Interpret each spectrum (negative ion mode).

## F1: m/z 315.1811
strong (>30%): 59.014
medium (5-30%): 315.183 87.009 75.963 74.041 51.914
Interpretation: Tentative composition C16H27O6-. The spectrum may be mixed. Retention 115 s. CE 30.
Peak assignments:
  m/z 59.014 C2H3O2-
  m/z 87.009 C3H3O3-
  m/z 315.183 precursor

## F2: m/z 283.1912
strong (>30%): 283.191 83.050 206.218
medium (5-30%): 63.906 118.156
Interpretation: Tentative composition C16H27O4-. The spectrum may be mixed. Retention 115 s. CE 30.

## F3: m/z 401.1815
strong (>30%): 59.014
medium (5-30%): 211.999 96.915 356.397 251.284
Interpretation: The ion is C19H29O9-. A better scan would help confirm this. The spectrum may be mixed. Retention 115 s. CE 30.
Peak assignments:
  m/z 59.014 C2H3O2-

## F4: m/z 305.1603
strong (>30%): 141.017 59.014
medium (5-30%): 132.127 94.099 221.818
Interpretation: Tentative composition C14H25O7-. A better scan would help confirm this. Much of the strong signal is not assigned to this ion. The spectrum may be mixed. Retention 115 s. CE 30.

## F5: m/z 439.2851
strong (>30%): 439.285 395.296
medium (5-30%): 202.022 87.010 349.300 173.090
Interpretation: Tentative composition C28H39O4-. A better scan would help confirm this. The spectrum may be mixed. Retention 116 s. CE 30.

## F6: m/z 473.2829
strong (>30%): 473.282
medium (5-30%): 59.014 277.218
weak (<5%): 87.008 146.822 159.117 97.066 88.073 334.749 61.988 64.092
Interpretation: No confident match or formula. Retention 116 s. CE 30.

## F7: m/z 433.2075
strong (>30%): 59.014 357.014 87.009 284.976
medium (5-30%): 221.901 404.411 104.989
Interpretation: The ion is C20H33O10-. A better scan would help confirm this. Much of the strong signal is not assigned to this ion. The spectrum may be mixed. Retention 116 s. CE 30.

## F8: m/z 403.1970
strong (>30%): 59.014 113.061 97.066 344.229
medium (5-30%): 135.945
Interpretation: Tentative composition C19H31O9-. The spectrum may be mixed. Retention 116 s. CE 30.
Peak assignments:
  m/z 59.014 C2H3O2-
  m/z 97.066 C6H9O-
  m/z 113.061 C6H9O2-

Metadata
Sample origin: Caenorhabditis elegans
Mass spectrometer: Thermo Orbitrap ID-X Tribrid
Preparation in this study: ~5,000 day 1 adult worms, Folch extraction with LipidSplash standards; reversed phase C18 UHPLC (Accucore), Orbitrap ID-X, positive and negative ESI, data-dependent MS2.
Material: whole worms (day 1 adults)
Time: day 1 adult
Genotype: osm-8(dr170) mutant
Method: negative mode lipidomics, C18
Medium: NGM plates with OP50, 51 mM NaCl
Study: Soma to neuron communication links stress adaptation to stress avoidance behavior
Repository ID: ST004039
